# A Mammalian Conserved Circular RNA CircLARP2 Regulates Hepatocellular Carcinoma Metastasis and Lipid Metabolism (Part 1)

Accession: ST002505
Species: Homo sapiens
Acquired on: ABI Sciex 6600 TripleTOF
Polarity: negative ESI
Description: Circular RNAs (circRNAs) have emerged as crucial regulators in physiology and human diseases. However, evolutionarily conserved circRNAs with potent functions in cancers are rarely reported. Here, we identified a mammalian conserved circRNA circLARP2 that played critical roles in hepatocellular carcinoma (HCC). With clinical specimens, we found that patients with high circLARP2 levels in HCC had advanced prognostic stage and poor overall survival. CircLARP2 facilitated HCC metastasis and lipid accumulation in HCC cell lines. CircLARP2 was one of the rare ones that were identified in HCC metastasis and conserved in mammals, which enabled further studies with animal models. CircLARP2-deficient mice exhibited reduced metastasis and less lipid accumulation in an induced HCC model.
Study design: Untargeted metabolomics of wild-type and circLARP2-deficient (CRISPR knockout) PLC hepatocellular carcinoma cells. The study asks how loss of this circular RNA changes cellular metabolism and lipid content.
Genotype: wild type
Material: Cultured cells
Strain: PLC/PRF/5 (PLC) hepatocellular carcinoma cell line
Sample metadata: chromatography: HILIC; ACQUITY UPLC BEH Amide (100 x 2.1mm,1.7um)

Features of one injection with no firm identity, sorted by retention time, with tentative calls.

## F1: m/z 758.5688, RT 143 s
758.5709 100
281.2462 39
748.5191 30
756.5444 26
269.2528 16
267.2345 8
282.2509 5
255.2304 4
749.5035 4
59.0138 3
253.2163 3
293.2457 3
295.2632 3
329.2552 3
Best ion formula, uncertain: C42H81NO8P-.

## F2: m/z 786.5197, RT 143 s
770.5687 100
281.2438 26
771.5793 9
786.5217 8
Best ion formula, uncertain: C43H78ClNO7P-. Another ion of the same compound would help confirm this. Some main peaks are unassigned, so the spectrum may be mixed.

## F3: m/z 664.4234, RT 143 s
201.1130 100 C10H17O4-
664.4156 99 C33H63NO10P- precursor
255.2349 82
634.3823 31 C32H59O10P-•
605.3443 23 C30H54O10P- (loss of C3H9N)
634.4319 23
125.0912 16
168.0477 16
171.0997 16
480.2988 16
605.3651 16 C30H56NO9P-•
634.3575 16
634.4071 16 C32H61NO9P- (loss of CH2O)
169.0748 8
[M-H]- of C33H64NO10P; a weak lead is CCCCCCCCCCCCCCCC(=O)OCC(COP(=O)(O)OCCN(C)C)OC(=O)CCCCCCCC(=O)OC or something close to it.

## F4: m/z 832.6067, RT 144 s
744.5455 100 C45H77O6P-•
758.5670 9 C42H81NO8P- (loss of C3H6O2)
818.5923 8 C44H85NO10P- (loss of CH2)
281.2485 7 C18H33O2-
745.5619 5
Best ion formula, uncertain: C45H87NO10P-.

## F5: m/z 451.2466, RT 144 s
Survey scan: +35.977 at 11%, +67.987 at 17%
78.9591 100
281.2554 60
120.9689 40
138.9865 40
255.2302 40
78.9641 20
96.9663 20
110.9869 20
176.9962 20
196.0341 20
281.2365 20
Best ion formula, uncertain: C21H40O8P-.

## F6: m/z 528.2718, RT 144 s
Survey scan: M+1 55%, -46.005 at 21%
255.2280 100
283.2643 100 C18H35O2-
303.2307 100
255.2504 40
283.2903 40
331.2621 40
480.3077 40
224.0627 20
259.2349 20
304.2274 20
Ion formula C24H44NNaO8P-; adduct and structure open. Class: Glycerophospholipids. Another ion of the same compound would help confirm this.

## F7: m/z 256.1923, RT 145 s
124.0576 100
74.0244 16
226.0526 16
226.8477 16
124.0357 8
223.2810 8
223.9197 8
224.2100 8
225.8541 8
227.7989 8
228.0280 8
Best ion formula, uncertain: C14H26NO3-. Some main peaks are unassigned, so the spectrum may be mixed. The spectrum may be mixed.

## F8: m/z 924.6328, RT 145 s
730.5517 100
716.5031 34
165.0591 20 C12H7N-•
804.6133 13 C44H87NO9P-
731.5585 13
790.5536 12
924.6337 11 C51H91NO11P- precursor
744.5526 10
717.5152 6
255.2325 5 C16H31O2-
281.2483 5 C18H33O2-
Best ion formula, uncertain: C51H91NO11P-.
